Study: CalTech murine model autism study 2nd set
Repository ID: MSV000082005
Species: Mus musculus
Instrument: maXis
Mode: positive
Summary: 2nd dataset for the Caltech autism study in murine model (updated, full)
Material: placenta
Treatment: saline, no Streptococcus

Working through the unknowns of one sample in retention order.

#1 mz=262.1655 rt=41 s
Tall (>25%):
85.029 [C4H5O2+]; 262.166 [C12H24NO5+ (precursor)]
Medium (5-25%):
179.026; 197.041; 211.011
Short (<5%):
84.993 [C3HO3+]; 128.018; 138.055 [C7H8NO2+]; 142.040; 188.041; 203.090; 212.936; 216.127; 217.014
Assignment: Likely formula C12H23NO5 ([M+H]+, ion C12H24NO5+). This scan alone may not settle the call. Estimated probability 0.77.

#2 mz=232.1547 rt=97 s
Tall (>25%):
85.029 [C4H5O2+]; 232.155 [C11H22NO4+ (precursor)]
Medium (5-25%):
115.056 [C9H7+]; 128.950; 162.972; 173.080; 179.022; 180.180; 190.964; 207.991; 208.973
Short (<5%):
134.053; 178.168; 185.082
Assignment: Tentative composition C11H22NO4+. Estimated probability 0.72.

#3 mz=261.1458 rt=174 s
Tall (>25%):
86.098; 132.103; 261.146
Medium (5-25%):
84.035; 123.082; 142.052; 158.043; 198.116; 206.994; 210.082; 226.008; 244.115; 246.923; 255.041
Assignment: Composition C11H21N2O5+; not identified further. This scan alone may not settle the call.

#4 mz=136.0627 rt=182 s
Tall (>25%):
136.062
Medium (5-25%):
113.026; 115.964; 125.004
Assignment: Tentative composition C5H6N5+. This scan alone may not settle the call.

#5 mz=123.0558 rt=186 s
Tall (>25%):
123.056 [C6H7N2O+ (precursor)]
Medium (5-25%):
96.045 [C5H6NO+ loss of HCN]; 108.537
Assignment: Likely formula C6H6N2O ([M+H]+, ion C6H7N2O+). This scan alone may not settle the call. Estimated probability 0.77.
Chance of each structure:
Nicotinamide, NC(=O)c1cccnc1 as [M+H]+ 0.37
pyridin-1-ium-1-carboxamide, NC(=O)[n+]1ccccc1 as [M]+ 0.03
other 0.60

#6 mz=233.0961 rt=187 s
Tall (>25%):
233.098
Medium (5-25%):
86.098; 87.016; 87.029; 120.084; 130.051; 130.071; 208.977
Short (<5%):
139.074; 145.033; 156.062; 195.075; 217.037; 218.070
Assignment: Tentative composition C9H17N2O3S+. This scan alone may not settle the call.

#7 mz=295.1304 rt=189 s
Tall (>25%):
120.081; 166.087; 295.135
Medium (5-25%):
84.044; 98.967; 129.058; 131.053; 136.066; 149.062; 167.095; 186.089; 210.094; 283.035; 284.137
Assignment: Losses from the precursor: C5H7NO3 to 166.087. Low-mass fragments fit 120.081 C8H10N+. Commonly read as 120.081 (phenylalanine immonium), though other structures fit. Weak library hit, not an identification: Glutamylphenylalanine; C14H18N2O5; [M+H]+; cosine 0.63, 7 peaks.

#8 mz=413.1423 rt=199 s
Tall (>25%):
136.062; 162.045; 281.102 [C10H13N6O4+]
Medium (5-25%):
129.105; 213.123 [C8H15N5O2+•]; 223.013 [C9H5NO6+•]; 241.051; 280.954; 282.112; 286.138; 354.178; 394.158; 403.457; 405.867
Assignment: [M+H]+ of C15H20N6O8; best candidate, uncertain: N6-Threonylcarbamoyladenosine, CC(O)C(NC(=O)Nc1ncnc2c1ncn2C1OC(CO)C(O)C1O)C(=O)O. Likely class: Purine nucleosides. Estimated probability 0.51.
Chance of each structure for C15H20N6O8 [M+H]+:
N6-Threonylcarbamoyladenosine, CC(O)C(NC(=O)Nc1ncnc2c1ncn2C1OC(CO)C(O)C1O)C(=O)O 0.51
CC(O)C(NC(=O)Nc1ncnc2c1ncn2C1(O)COC(CO)C1O)C(=O)O 0.05
CC(O)C(NC(=O)Nc1ncnc2c1ncn2C1(CO)OCC(O)C1O)C(=O)O 0.05
other 0.39

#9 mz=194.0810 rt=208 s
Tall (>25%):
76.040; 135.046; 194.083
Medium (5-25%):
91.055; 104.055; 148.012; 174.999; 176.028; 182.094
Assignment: [M+H]+ of C10H11NO3; best candidate, uncertain: Phenylacetylglycine, O=C(O)CNC(=O)Cc1ccccc1.

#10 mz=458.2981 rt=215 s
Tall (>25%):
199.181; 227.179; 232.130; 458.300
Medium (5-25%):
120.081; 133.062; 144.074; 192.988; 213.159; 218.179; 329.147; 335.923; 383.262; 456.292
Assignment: Composition C21H40N5O6+; not identified further. This scan alone may not settle the call.

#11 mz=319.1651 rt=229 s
Tall (>25%):
130.065 [C9H8N+]; 319.165 [C17H23N2O4+ (precursor)]
Medium (5-25%):
85.029 [C4H5O2+]; 176.073
Short (<5%):
131.070; 144.104; 217.082; 235.053; 259.112; 260.089; 301.182; 311.698; 317.085; 317.128
Assignment: Likely formula C17H22N2O4 ([M+H]+, ion C17H23N2O4+). This scan alone may not settle the call. Estimated probability 0.76.
Chance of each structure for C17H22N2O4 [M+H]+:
C[N+](C)(C)CC(CC(=O)[O-])OC(=O)Cc1c[nH]c2ccccc12 0.26
C[N+](C)(C)CC(CC(=O)[O-])OC(=O)Cn1ccc2ccccc21 (in silico) 0.03
other 0.71

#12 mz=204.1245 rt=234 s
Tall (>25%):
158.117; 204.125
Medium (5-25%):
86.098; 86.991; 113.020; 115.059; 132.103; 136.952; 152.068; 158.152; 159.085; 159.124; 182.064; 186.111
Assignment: Composition C9H18NO4+; not identified further. This scan alone may not settle the call.

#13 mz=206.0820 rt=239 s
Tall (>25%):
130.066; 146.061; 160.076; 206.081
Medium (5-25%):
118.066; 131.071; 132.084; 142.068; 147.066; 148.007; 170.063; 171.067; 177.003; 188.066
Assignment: Composition C11H12NO3+; not identified further. This scan alone may not settle the call.

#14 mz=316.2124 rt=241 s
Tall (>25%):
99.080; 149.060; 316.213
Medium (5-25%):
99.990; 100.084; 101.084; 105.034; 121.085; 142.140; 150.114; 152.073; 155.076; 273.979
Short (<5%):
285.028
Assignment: Tentative composition C16H30NO5+. This scan alone may not settle the call.

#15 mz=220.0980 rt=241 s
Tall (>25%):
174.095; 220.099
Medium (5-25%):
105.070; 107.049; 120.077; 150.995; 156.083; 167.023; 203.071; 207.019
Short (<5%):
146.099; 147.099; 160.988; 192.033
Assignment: Tentative composition C12H14NO3+.
